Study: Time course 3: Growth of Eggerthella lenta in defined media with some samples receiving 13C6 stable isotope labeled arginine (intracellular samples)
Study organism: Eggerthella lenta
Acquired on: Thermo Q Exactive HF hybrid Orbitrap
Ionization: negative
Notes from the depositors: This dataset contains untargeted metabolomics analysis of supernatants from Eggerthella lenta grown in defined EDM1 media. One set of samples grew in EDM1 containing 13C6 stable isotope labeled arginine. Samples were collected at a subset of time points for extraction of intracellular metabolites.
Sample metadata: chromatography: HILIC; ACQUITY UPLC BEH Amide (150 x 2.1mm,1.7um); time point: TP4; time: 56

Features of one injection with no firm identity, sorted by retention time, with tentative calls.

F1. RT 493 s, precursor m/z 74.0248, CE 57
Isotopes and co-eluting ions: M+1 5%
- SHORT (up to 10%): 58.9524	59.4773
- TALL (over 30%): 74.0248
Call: Composition C2H4NO2-; not identified further. Possibly formed in the source.

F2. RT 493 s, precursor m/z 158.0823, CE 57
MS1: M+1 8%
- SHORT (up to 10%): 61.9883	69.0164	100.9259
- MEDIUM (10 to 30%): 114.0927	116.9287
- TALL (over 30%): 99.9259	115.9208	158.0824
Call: Likely inorganic or metal-containing ion.

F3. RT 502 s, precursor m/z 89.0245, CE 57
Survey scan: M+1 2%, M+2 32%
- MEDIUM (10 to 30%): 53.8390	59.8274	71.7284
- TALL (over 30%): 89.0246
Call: Best ion formula, uncertain: C3H5O3-. A better scan would help confirm this.

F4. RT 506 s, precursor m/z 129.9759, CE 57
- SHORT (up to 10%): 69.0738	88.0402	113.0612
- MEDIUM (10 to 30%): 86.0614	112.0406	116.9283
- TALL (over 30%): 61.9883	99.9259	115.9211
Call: Unassigned. The spectrum may be mixed.

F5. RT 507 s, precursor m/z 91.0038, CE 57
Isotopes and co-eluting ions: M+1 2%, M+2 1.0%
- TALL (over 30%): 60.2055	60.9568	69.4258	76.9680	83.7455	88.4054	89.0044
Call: Best ion formula, uncertain: C2H3O4-. Some main peaks are unassigned, so the spectrum may be mixed.

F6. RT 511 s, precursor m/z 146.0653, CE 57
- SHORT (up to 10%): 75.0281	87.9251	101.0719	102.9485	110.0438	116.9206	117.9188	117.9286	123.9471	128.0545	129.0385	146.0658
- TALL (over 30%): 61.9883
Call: Composition C5H9N2O3-; not identified further. Class: Carboxylic acids and derivatives. The selected precursor is its M+1 isotope peak. The spectrum may be mixed.

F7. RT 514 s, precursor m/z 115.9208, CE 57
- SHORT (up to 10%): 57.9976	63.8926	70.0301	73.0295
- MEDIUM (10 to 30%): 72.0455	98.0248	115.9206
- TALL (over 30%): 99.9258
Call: Not annotated.

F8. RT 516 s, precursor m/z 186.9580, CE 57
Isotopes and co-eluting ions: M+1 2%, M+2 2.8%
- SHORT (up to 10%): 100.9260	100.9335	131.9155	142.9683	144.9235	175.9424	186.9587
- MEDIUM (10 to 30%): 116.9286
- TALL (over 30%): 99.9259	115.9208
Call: Likely inorganic or metal-containing ion.

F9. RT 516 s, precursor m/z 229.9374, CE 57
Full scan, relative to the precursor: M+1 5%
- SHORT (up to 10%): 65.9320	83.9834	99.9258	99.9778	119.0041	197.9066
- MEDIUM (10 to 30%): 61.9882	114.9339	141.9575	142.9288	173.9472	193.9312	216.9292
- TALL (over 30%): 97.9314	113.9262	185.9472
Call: Likely inorganic or metal-containing ion.

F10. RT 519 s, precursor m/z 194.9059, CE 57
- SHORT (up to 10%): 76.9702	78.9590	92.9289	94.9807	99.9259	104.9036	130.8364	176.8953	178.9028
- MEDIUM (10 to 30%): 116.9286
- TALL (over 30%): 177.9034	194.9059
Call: Likely inorganic or metal-containing ion.

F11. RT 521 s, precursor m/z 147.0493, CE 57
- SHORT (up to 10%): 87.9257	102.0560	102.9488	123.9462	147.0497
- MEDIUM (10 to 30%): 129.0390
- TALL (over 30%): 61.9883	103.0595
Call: Composition C5H8NO4-; not identified further. The selected precursor is its M+1 isotope peak. The spectrum may be mixed.

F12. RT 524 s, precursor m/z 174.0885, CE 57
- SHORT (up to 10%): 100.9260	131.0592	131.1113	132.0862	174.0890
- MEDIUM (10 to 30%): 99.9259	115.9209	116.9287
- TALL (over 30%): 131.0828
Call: Neutral losses: HNCO to 131.0828. The spectrum may be mixed.

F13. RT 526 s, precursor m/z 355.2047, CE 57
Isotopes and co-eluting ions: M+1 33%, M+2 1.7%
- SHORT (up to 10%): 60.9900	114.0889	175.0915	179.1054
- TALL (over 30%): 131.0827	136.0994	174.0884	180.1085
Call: Unknown.

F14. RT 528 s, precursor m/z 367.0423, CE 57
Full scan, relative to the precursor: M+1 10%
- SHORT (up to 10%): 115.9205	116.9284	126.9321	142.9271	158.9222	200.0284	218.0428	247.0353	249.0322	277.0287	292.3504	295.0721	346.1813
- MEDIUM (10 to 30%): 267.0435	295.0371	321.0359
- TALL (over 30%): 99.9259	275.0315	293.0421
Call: Neutral losses: CH2O2 to 321.0359, C2H2O3 to 293.0421.

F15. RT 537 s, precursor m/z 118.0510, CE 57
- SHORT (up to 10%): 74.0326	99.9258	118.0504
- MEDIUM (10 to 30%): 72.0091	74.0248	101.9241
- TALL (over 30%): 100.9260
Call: No confident match or formula. The spectrum may be mixed.

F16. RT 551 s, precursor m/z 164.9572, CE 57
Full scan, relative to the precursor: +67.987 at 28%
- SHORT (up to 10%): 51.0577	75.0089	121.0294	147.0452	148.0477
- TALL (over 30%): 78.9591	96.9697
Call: Likely inorganic or metal-containing ion.

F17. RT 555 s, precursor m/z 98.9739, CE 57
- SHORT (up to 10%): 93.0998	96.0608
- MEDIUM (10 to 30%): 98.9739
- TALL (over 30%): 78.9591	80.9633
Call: Likely inorganic or metal-containing ion.

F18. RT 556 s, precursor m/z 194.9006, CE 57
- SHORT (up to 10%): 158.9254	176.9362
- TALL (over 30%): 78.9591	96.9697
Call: Likely inorganic or metal-containing ion. The spectrum may be mixed.

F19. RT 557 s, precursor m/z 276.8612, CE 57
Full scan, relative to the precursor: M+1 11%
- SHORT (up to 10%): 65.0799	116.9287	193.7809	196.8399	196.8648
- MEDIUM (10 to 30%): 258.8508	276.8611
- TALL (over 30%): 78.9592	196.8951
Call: Likely inorganic or metal-containing ion.
